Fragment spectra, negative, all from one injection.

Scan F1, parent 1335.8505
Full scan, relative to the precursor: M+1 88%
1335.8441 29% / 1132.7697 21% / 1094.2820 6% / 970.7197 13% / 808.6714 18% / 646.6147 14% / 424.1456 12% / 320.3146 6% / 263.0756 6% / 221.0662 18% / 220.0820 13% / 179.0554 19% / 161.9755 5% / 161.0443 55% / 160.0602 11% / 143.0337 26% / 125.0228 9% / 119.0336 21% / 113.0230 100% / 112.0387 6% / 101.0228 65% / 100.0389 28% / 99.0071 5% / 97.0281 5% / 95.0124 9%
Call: Best ion formula, uncertain: C68H123N2O23-. Retention 3.3 min. Collision energy 32.5.

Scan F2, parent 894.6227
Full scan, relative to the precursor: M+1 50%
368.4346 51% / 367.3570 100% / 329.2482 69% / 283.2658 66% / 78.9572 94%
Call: A weak lead: PE 44:5, C49H88NO8P, [M+HCOO]-. Retention 3.4 min. Collision energy 32.5.

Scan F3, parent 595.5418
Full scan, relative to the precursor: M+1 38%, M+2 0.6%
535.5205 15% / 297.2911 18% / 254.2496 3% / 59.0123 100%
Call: C36H71N2O4-; most likely C34H68N2O2 as [M+CH3COO]-. No structure assigned. Some main peaks are unassigned, so the spectrum may be mixed. Retention 3.4 min. Collision energy 32.5.

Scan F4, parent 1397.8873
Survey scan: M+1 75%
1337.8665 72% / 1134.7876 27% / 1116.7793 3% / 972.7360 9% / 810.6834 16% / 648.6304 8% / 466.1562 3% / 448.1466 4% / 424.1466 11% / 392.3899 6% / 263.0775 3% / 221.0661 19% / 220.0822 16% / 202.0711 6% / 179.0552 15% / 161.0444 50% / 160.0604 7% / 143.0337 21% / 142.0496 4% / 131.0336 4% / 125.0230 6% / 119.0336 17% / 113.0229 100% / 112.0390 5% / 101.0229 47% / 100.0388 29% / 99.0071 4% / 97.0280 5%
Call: C70H129N2O25-; most likely C68H126N2O23 as [M+CH3COO]-. No structure assigned. Retention 3.4 min. Collision energy 32.5.

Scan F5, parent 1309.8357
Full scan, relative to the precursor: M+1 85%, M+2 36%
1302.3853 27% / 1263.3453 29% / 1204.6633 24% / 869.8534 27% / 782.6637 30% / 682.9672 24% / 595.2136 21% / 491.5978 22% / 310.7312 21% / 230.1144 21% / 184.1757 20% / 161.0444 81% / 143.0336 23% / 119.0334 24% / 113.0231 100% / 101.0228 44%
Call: C66H121N2O23-; most likely C66H122N2O23 as [M-H]-. No structure assigned. Retention 3.4 min. Collision energy 32.5.

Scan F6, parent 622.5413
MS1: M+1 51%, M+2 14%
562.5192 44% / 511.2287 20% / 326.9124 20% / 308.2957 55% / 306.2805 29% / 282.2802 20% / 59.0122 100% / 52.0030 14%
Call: Composition C38H72NO5-; not identified further. Some main peaks are unassigned, so the spectrum may be mixed. Retention 3.4 min. Collision energy 32.5.

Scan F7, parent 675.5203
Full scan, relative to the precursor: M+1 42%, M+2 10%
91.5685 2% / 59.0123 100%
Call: Best ion formula, uncertain: C41H71O7-. This scan alone may not settle the call. Some main peaks are unassigned, so the spectrum may be mixed. Retention 3.4 min. Collision energy 32.5.

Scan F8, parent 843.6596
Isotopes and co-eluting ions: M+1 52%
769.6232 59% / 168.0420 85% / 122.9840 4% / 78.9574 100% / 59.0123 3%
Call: Best ion formula, uncertain: C47H92N2O8P-. Likely class: Sphingolipids. Confidence 0.82. Retention 3.4 min. Collision energy 32.5.
Peak assignments: 168.0420 C4H11NO4P- | 769.6232 C44H86N2O6P- loss of C3H6O2

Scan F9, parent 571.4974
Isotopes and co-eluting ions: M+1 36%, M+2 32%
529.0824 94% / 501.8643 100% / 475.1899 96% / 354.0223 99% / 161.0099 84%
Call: Composition C34H68ClN2O2-; not identified further. This ion alone may not settle the call. Some main peaks are unassigned, so the spectrum may be mixed. Retention 3.4 min. Collision energy 32.5.

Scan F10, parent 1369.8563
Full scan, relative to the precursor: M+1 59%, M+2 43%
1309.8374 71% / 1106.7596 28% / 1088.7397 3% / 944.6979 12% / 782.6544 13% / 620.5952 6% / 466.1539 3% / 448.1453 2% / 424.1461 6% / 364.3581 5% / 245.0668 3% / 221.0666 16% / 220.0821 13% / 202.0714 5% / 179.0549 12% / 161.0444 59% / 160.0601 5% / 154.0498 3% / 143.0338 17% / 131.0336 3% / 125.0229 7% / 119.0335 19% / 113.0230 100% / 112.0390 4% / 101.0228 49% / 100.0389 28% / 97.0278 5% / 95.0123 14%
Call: Best ion formula, uncertain: C68H125N2O25-. Retention 3.3 min. Collision energy 32.5.

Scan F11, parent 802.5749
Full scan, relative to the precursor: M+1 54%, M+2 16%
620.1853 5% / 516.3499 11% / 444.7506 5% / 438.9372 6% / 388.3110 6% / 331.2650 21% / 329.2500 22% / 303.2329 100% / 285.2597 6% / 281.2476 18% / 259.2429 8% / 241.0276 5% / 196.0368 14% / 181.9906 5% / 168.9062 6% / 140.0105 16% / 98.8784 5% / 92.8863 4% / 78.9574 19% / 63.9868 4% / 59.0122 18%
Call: Best ion formula, uncertain: C47H81NO7P-. Confidence 0.70. Retention 3.4 min. Collision energy 32.5.
Peak assignments: 140.0105 C6H4O4-• | 196.0368 C5H11NO5P- | 241.0276 C10H10O5P- | 259.2429 C19H31- | 281.2476 C18H33O2- | 303.2329 C20H31O2-

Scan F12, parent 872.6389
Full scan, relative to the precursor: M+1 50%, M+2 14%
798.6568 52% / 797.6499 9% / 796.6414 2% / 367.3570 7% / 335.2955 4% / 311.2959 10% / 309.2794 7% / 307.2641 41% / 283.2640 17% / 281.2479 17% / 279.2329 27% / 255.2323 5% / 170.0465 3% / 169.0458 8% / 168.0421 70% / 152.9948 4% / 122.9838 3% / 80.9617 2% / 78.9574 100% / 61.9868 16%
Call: Best ion formula, uncertain: C48H91NO10P-. The call may need more than this one scan. Confidence 0.79. Retention 3.4 min. Collision energy 32.5.
Peak assignments: 168.0421 C4H11NO4P- | 255.2323 C16H31O2- | 279.2329 C18H31O2- | 281.2479 C18H33O2- | 283.2640 C18H35O2- | 307.2641 C20H35O2- | 309.2794 C20H37O2- | 311.2959 C20H39O2- | 335.2955 C22H39O2- | 367.3570 C24H47O2-

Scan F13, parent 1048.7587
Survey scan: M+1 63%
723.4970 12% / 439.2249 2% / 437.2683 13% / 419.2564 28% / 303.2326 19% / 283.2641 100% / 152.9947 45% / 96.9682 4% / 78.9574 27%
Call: Best ion formula, uncertain: C58H108NNaO11P-. This ion alone may not settle the call. Confidence 0.56. Retention 3.4 min. Collision energy 32.5.
Peak assignments: 283.2641 C18H35O2- | 303.2326 C20H31O2- | 437.2683 C28H37O4- | 723.4970 C41H72O8P-

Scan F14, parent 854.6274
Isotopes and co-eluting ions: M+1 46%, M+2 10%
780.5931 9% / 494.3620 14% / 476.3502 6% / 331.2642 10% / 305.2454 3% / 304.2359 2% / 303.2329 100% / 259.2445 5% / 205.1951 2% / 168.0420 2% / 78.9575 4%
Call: Probably PC O-38:4, C46H86NO7P, as [M+CH3COO]-. Confidence 0.83. Retention 3.3 min. Collision energy 32.5.
Peak assignments: 303.2329 C20H31O2- | 331.2642 C22H35O2- | 476.3502 C25H51NO5P- | 494.3620 C25H53NO6P-

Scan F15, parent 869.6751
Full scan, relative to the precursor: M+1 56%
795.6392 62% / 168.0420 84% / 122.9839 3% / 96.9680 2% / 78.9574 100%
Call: Composition C49H94N2O8P-; not identified further. Confidence 1.00. Retention 3.4 min. Collision energy 32.5.
Peak assignments: 168.0420 C4H11NO4P- | 795.6392 C46H88N2O6P- loss of C3H6O2

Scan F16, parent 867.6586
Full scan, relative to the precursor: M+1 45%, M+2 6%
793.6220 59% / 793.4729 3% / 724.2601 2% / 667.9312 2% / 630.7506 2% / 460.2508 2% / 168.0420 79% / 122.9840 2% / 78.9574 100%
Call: Composition C49H92N2O8P-; not identified further. Likely class: Sphingolipids. Confidence 0.92. Retention 3.3 min. Collision energy 32.5.
Peak assignments: 168.0420 C4H11NO4P- | 793.6220 C46H86N2O6P- loss of C3H6O2

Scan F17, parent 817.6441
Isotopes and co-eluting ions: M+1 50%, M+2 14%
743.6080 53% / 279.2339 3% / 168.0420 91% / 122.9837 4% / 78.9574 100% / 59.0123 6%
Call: Composition C45H90N2O8P-; not identified further. Likely class: Sphingolipids. Confidence 1.00. Retention 3.3 min. Collision energy 32.5.
Peak assignments: 168.0420 C4H11NO4P- | 743.6080 C42H84N2O6P- loss of C3H6O2

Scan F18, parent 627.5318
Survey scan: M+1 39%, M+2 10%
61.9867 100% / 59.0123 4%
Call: Best ion formula, uncertain: C36H71N2O6-. This ion alone may not settle the call. Some main peaks are unassigned, so the spectrum may be mixed. Retention 3.4 min. Collision energy 32.5.

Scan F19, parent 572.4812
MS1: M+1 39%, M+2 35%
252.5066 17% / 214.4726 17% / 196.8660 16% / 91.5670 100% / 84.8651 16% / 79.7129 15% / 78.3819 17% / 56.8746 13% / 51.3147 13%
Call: Composition C34H67ClNO3-; not identified further. This ion alone may not settle the call. Some main peaks are unassigned, so the spectrum may be mixed. Retention 3.3 min. Collision energy 32.5.

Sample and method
Organism: Homo sapiens
Mass spectrometer: Thermo Q Exactive Orbitrap
Extract: methanol
Material: whole blood
Clinical group: healthy control
Method: reversed-phase C18, negative mode
Sample: sample source: Whole blood; disease state: Healthy control
Title: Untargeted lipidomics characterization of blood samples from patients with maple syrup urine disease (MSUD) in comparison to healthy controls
